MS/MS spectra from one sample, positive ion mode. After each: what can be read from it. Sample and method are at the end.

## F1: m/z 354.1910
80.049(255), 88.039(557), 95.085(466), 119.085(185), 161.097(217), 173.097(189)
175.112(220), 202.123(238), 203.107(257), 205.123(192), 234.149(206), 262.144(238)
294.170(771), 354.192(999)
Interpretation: Ion C18H28NO6+, likely [M+H]+ of C18H27NO6; structure open. Confidence 0.87. RT = 5.6 min.
Assigned peaks: 80.049: C5H6N+ | 88.039: C3H6NO2+ | 161.097: C11H13O+ | 173.097: C12H13O+ | 175.112: C12H15O+ | 202.123: C13H16NO+ | 203.107: C13H15O2+ | 205.123: C13H17O2+ | 234.149: C14H20NO2+ | 294.170: C16H24NO4+ (C2H4O2 lost) | 354.192: C18H28NO6+ (precursor)

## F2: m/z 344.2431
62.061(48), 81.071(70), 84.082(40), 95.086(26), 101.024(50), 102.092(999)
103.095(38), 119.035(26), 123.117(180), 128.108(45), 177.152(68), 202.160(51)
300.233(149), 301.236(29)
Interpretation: Ion C18H34NO5+, likely [M+H]+ of C18H33NO5; structure open. Confidence 0.82. RT = 5.2 min.
Assigned peaks: 62.061: C2H8NO+ | 81.071: C6H9+ | 101.024: C4H5O3+ | 102.092: C5H12NO+ | 123.117: C9H15+ | 128.108: C7H14NO+

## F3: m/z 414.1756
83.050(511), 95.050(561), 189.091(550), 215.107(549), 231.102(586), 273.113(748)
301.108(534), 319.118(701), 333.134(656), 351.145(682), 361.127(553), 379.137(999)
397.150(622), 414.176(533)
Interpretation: Ion formula C19H28NO9+; adduct and structure open. Confidence 0.99. RT = 5.3 min.
Assigned peaks: 83.050: C5H7O+ | 95.050: C6H7O+ | 189.091: C12H13O2+ | 215.107: C14H15O2+ | 273.113: C16H17O4+ | 301.108: C17H17O5+ | 319.118: C17H19O6+ (C2H9NO3 lost) | 333.134: C18H21O6+ (CH7NO3 lost) | 351.145: C18H23O7+ (CH5NO2 lost) | 397.150: C19H25O9+ (NH3 lost) | 414.176: C19H28NO9+ (precursor)

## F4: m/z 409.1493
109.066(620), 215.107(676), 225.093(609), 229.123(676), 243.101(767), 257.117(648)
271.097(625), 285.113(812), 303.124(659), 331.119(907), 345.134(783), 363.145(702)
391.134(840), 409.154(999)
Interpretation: Best ion formula, uncertain: C20H25O9+. Confidence 0.52. RT = 5.7 min.
Assigned peaks: 109.066: C7H9O+ | 215.107: C14H15O2+ | 225.093: C15H13O2+ | 229.123: C15H17O2+ | 271.097: C16H15O4+ | 285.113: C17H17O4+ | 303.124: C17H19O5+ | 331.119: C18H19O6+ (C2H6O3 lost) | 345.134: C19H21O6+ (CH2O2 + H2O lost) | 363.145: C19H23O7+ (CH2O2 lost) | 409.154: C20H25O9+ (precursor)

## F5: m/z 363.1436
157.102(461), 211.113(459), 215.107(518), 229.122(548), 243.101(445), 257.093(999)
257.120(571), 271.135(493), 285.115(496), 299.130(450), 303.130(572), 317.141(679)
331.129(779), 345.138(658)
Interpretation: Ion C19H23O7+, likely [M+H]+ of C19H22O7; structure open. Confidence 0.92. RT = 5.6 min.
Assigned peaks: 157.102: C12H13+ | 211.113: C15H15O+ | 215.107: C14H15O2+ | 271.135: C17H19O3+ (C2H4O4 lost) | 299.130: C18H19O4+ (CH2O2 + H2O lost) | 317.141: C18H21O5+ (CH2O2 lost)

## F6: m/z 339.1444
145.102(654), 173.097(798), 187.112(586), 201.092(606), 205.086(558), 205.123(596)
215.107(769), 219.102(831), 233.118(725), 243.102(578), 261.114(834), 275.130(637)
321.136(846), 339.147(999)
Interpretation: Ion formula C17H23O7+; adduct and structure open. Confidence 1.00. RT = 6.0 min.
Assigned peaks: 173.097: C12H13O+ | 187.112: C13H15O+ | 201.092: C13H13O2+ | 205.086: C12H13O3+ | 205.123: C13H17O2+ | 215.107: C14H15O2+ | 219.102: C13H15O3+ | 233.118: C14H17O3+ | 243.102: C15H15O3+ (C2H8O4 lost) | 261.114: C15H17O4+ (C2H6O3 lost) | 275.130: C16H19O4+ (CH2O2 + H2O lost) | 339.147: C17H23O7+ (precursor)

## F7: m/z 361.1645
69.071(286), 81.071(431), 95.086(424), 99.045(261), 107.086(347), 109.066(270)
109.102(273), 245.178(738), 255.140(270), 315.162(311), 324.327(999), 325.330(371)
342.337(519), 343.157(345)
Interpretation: Ion C20H25O6+, likely [M+H]+ of C20H24O6; structure open. Confidence 0.81. RT = 5.9 min.
Assigned peaks: 69.071: C5H9+ | 81.071: C6H9+ | 95.086: C7H11+ | 99.045: C5H7O2+ | 107.086: C8H11+ | 109.066: C7H9O+ | 109.102: C8H13+ | 255.140: C17H19O2+ | 315.162: C19H23O4+ (CH2O2 lost)
Structure candidates for C20H24O6 [M+H]+, most likely first: Triptolide, CC(C)C12OC1C1OC13C1(C)CCC4=C(COC4=O)C1CC1OC13C2O (6%) | CC(C)C12OC1C13OC1CC1C4=C(CCC1(C)C31OC1C2O)C(=O)OC4 (5%) | none of these (89%)

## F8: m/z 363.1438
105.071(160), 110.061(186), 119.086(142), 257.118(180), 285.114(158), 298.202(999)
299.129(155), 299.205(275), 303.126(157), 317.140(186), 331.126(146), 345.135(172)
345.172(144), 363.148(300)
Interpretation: Ion C19H23O7+, likely [M+H]+ of C19H22O7; structure open. Confidence 0.93. RT = 6.0 min.
Assigned peaks: 105.071: C8H9+ | 119.086: C9H11+ | 257.118: C16H17O3+ | 285.114: C17H17O4+ (C2H6O3 lost) | 299.129: C18H19O4+ (CH2O2 + H2O lost) | 317.140: C18H21O5+ (CH2O2 lost) | 345.135: C19H21O6+ (H2O lost) | 363.148: C19H23O7+ (precursor)
Structure candidates for C19H22O7 [M+H]+, most likely first: Nagilactone C, CC(C)c1oc(=O)cc2c1C(O)C1OC(=O)C3(C)C(O)C4OC4C2(C)C13 (14%) | none of these (86%)

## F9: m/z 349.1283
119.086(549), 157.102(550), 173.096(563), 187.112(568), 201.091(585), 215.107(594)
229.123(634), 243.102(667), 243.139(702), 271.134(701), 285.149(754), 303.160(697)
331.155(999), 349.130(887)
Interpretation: Best ion formula, uncertain: C18H21O7+. Confidence 0.75. RT = 6.3 min.
Assigned peaks: 119.086: C9H11+ | 157.102: C12H13+ | 173.096: C12H13O+ | 187.112: C13H15O+ | 201.091: C13H13O2+ | 215.107: C14H15O2+ | 229.123: C15H17O2+ | 243.102: C15H15O3+ | 243.139: C16H19O2+ | 271.134: C17H19O3+ (CH2O4 lost) | 349.130: C18H21O7+ (precursor)

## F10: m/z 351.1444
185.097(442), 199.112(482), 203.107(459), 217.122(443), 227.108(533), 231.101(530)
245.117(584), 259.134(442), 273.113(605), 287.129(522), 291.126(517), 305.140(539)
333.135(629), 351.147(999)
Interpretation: Ion C18H23O7+, likely [M+H]+ of C18H22O7; structure open. Confidence 0.86. RT = 6.0 min.
Assigned peaks: 185.097: C13H13O+ | 199.112: C14H15O+ | 203.107: C13H15O2+ | 227.108: C15H15O2+ | 259.134: C16H19O3+ (C2H4O4 lost) | 273.113: C16H17O4+ (C2H6O3 lost) | 287.129: C17H19O4+ (CH2O2 + H2O lost) | 305.140: C17H21O5+ (CH2O2 lost) | 333.135: C18H21O6+ (H2O lost) | 351.147: C18H23O7+ (precursor)

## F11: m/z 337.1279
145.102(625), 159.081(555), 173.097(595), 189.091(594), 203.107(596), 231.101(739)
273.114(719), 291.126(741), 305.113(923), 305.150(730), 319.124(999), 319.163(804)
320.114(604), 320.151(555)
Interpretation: Best ion formula, uncertain: C17H21O7+. RT = 5.1 min

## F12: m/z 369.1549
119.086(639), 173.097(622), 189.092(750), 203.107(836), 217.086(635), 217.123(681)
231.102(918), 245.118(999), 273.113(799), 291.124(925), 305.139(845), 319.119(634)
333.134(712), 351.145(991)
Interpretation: Ion C18H25O8+, likely [M+H]+ of C18H24O8; structure open. Confidence 0.87. RT = 6.0 min.
Assigned peaks: 119.086: C9H11+ | 173.097: C12H13O+ | 189.092: C12H13O2+ | 203.107: C13H15O2+ | 217.086: C13H13O3+ | 217.123: C14H17O2+ | 231.102: C14H15O3+ | 245.118: C15H17O3+ | 273.113: C16H17O4+ (C2H8O4 lost) | 291.124: C16H19O5+ (C2H6O3 lost) | 305.139: C17H21O5+ (CH2O2 + H2O lost) | 319.119: C17H19O6+ (CH6O2 lost) | 333.134: C18H21O6+ (2 H2O lost) | 351.145: C18H23O7+ (H2O lost)

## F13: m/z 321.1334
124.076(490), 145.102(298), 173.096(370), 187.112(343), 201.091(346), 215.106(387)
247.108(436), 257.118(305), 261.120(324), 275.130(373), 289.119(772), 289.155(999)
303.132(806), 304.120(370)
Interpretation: Ion C17H21O6+, likely [M+H]+ of C17H20O6; structure open. RT = 5.1 min

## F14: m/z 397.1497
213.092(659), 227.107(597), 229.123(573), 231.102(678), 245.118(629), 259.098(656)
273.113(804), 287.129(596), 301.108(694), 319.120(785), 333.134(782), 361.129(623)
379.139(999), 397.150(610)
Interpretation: Ion C19H25O9+, likely [M+H]+ of C19H24O9; structure open. Confidence 0.97. RT = 5.4 min.
Assigned peaks: 213.092: C14H13O2+ | 227.107: C15H15O2+ | 229.123: C15H17O2+ | 231.102: C14H15O3+ | 245.118: C15H17O3+ | 259.098: C15H15O4+ | 273.113: C16H17O4+ | 287.129: C17H19O4+ | 301.108: C17H17O5+ (C2H8O4 lost) | 319.120: C17H19O6+ (C2H6O3 lost) | 333.134: C18H21O6+ (CH2O2 + H2O lost) | 361.129: C19H21O7+ (2 H2O lost) | 397.150: C19H25O9+ (precursor)

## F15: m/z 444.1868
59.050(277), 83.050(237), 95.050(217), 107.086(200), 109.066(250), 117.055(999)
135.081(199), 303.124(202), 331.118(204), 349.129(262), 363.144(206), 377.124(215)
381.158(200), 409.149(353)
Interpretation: Best ion formula, uncertain: C20H30NO10+. This ion alone may not settle the call. Confidence 0.77. RT = 5.8 min.
Assigned peaks: 59.050: C3H7O+ | 83.050: C5H7O+ | 95.050: C6H7O+ | 107.086: C8H11+ | 109.066: C7H9O+ | 117.055: C5H9O3+ | 303.124: C17H19O5+ | 331.118: C18H19O6+ | 349.129: C18H21O7+ (C2H9NO3 lost) | 363.144: C19H23O7+ (CH7NO3 lost) | 377.124: C19H21O8+ (CH9NO2 lost)

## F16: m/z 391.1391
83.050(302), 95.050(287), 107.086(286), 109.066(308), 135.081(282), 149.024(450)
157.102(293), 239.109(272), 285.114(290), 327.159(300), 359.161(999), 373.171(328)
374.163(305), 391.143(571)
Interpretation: By mass alone: 157.102 C12H13+, 109.066 C7H9O+, 107.086 C8H11+, 95.050 C6H7O+, 83.050 C5H7O+. No formula scored well. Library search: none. RT = 5.7 min

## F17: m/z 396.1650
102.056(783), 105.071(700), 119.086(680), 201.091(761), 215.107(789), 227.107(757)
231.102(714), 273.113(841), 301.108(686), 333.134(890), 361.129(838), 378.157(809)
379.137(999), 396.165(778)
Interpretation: Ion formula C19H26NO8+; adduct and structure open. Confidence 0.99. RT = 5.3 min.
Assigned peaks: 105.071: C8H9+ | 119.086: C9H11+ | 201.091: C13H13O2+ | 215.107: C14H15O2+ | 227.107: C15H15O2+ | 231.102: C14H15O3+ | 273.113: C16H17O4+ | 301.108: C17H17O5+ (C2H9NO3 lost) | 333.134: C18H21O6+ (CH5NO2 lost) | 361.129: C19H21O7+ (H2O + NH3 lost) | 378.157: C19H24NO7+ (H2O lost) | 396.165: C19H26NO8+ (precursor)

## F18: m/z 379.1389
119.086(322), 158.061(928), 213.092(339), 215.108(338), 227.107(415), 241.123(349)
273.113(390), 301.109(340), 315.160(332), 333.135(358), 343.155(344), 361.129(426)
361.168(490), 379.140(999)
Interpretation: Best ion formula, uncertain: C19H23O8+. Confidence 0.81. RT = 5.9 min.
Assigned peaks: 119.086: C9H11+ | 213.092: C14H13O2+ | 215.108: C14H15O2+ | 227.107: C15H15O2+ | 241.123: C16H17O2+ | 273.113: C16H17O4+ | 301.109: C17H17O5+ (C2H6O3 lost) | 333.135: C18H21O6+ (CH2O2 lost) | 361.129: C19H21O7+ (H2O lost) | 379.140: C19H23O8+ (precursor)

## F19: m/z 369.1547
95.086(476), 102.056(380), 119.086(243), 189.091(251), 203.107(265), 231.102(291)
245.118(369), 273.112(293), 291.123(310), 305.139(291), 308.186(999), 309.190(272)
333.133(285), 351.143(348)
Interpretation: Ion C18H25O8+, likely [M+H]+ of C18H24O8; structure open. A better scan would help confirm this. Confidence 0.91. RT = 5.8 min.
Assigned peaks: 95.086: C7H11+ | 119.086: C9H11+ | 189.091: C12H13O2+ | 203.107: C13H15O2+ | 231.102: C14H15O3+ | 245.118: C15H17O3+ | 291.123: C16H19O5+ (C2H6O3 lost) | 305.139: C17H21O5+ (CH2O2 + H2O lost)

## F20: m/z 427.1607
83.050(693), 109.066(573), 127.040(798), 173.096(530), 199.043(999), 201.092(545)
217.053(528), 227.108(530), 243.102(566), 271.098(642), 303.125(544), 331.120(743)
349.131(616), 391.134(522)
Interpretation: Ion C20H27O10+, likely [M+H]+ of C20H26O10; structure open. Confidence 0.86. RT = 5.9 min.
Assigned peaks: 83.050: C5H7O+ | 109.066: C7H9O+ | 127.040: C6H7O3+ | 173.096: C12H13O+ | 201.092: C13H13O2+ | 227.108: C15H15O2+ | 243.102: C15H15O3+ | 303.125: C17H19O5+ | 331.120: C18H19O6+ (C2H8O4 lost) | 349.131: C18H21O7+ (C2H6O3 lost)

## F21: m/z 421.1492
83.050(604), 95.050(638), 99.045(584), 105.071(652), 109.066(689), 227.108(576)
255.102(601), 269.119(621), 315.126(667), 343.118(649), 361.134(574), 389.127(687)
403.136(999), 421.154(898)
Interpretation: Ion C21H25O9+, likely [M+H]+ of C21H24O9; structure open. Confidence 0.95. RT = 5.5 min.
Assigned peaks: 83.050: C5H7O+ | 95.050: C6H7O+ | 99.045: C5H7O2+ | 105.071: C8H9+ | 109.066: C7H9O+ | 227.108: C15H15O2+ | 255.102: C16H15O3+ | 269.119: C17H17O3+ | 343.118: C19H19O6+ (C2H6O3 lost) | 421.154: C21H25O9+ (precursor)

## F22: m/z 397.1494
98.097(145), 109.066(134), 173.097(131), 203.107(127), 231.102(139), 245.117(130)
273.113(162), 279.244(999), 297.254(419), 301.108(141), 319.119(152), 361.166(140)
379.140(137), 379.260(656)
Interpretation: Ion C19H25O9+, likely [M+H]+ of C19H24O9; structure open. Confidence 0.90. RT = 6.0 min.
Assigned peaks: 109.066: C7H9O+ | 173.097: C12H13O+ | 203.107: C13H15O2+ | 231.102: C14H15O3+ | 273.113: C16H17O4+ | 301.108: C17H17O5+ (C2H8O4 lost) | 319.119: C17H19O6+ (C2H6O3 lost) | 379.140: C19H23O8+ (H2O lost)

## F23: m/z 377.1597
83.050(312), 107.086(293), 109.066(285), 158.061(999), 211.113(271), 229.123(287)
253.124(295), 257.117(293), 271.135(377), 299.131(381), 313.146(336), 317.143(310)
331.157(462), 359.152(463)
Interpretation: Neutral losses: H2O to 359.152, CH2O2 to 331.157, CH2O2 + H2O to 313.146. By mass alone: 109.066 C7H9O+, 107.086 C8H11+, 83.050 C5H7O+. Ranked ion formulas (unconfirmed): C17H27N2NaO4P+, score 0.17. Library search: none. RT = 6.1 min

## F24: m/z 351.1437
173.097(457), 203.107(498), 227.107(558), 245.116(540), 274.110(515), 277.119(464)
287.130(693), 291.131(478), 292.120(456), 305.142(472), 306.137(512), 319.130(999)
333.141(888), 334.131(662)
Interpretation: Ion C18H23O7+, likely [M+H]+ of C18H22O7; structure open. Confidence 0.97. RT = 5.1 min.
Assigned peaks: 173.097: C12H13O+ | 203.107: C13H15O2+ | 227.107: C15H15O2+ | 287.130: C17H19O4+ (CH2O2 + H2O lost)

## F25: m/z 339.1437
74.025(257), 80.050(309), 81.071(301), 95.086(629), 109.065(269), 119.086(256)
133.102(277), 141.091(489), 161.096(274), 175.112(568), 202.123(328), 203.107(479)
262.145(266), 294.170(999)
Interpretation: Ion formula C17H23O7+; adduct and structure open. This ion alone may not settle the call. Confidence 0.91. RT = 5.1 min.
Assigned peaks: 81.071: C6H9+ | 95.086: C7H11+ | 109.065: C7H9O+ | 119.086: C9H11+ | 141.091: C8H13O2+ | 161.096: C11H13O+ | 175.112: C12H15O+ | 203.107: C13H15O2+

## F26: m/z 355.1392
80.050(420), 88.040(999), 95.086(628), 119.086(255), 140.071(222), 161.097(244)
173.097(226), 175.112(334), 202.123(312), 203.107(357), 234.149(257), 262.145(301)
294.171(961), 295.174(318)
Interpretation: Ion C17H23O8+, likely [M+H]+ of C17H22O8; structure open. Confidence 0.96. RT = 5.8 min.
Assigned peaks: 95.086: C7H11+ | 119.086: C9H11+ | 161.097: C11H13O+ | 173.097: C12H13O+ | 175.112: C12H15O+ | 203.107: C13H15O2+

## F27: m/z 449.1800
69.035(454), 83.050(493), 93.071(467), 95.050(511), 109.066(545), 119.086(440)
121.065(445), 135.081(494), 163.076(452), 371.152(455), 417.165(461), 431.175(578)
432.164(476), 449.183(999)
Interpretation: Ion C23H29O9+, likely [M+H]+ of C23H28O9; structure open. Confidence 0.86. RT = 5.9 min.
Assigned peaks: 69.035: C4H5O+ | 83.050: C5H7O+ | 93.071: C7H9+ | 95.050: C6H7O+ | 109.066: C7H9O+ | 119.086: C9H11+ | 121.065: C8H9O+ | 163.076: C10H11O2+ | 371.152: C21H23O6+ (C2H6O3 lost) | 449.183: C23H29O9+ (precursor)

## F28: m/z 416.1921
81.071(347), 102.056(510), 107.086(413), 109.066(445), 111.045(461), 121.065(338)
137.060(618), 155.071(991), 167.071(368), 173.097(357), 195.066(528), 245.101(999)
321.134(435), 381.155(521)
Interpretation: Best ion formula, uncertain: C19H30NO9+. Confidence 0.80. RT = 6.2 min.
Assigned peaks: 81.071: C6H9+ | 107.086: C8H11+ | 109.066: C7H9O+ | 111.045: C6H7O2+ | 121.065: C8H9O+ | 137.060: C8H9O2+ | 155.071: C8H11O3+ | 167.071: C9H11O3+ | 173.097: C12H13O+ | 195.066: C10H11O4+ | 321.134: C17H21O6+ (C2H9NO3 lost) | 381.155: C19H25O8+ (H2O + NH3 lost)

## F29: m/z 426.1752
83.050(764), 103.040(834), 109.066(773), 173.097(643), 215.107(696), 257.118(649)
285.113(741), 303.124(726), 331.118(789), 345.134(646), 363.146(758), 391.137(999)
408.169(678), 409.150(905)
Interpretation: Best ion formula, uncertain: C20H28NO9+. This ion alone may not settle the call. Confidence 0.70. RT = 5.4 min.
Assigned peaks: 83.050: C5H7O+ | 103.040: C4H7O3+ | 109.066: C7H9O+ | 173.097: C12H13O+ | 215.107: C14H15O2+ | 257.118: C16H17O3+ | 285.113: C17H17O4+ | 303.124: C17H19O5+ | 331.118: C18H19O6+ (C2H9NO3 lost) | 345.134: C19H21O6+ (CH7NO3 lost) | 363.146: C19H23O7+ (CH5NO2 lost) | 409.150: C20H25O9+ (NH3 lost)

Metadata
Source given for the study: environmental samples
Extract: PPL solid-phase extraction
Method: laboratory 12
Material: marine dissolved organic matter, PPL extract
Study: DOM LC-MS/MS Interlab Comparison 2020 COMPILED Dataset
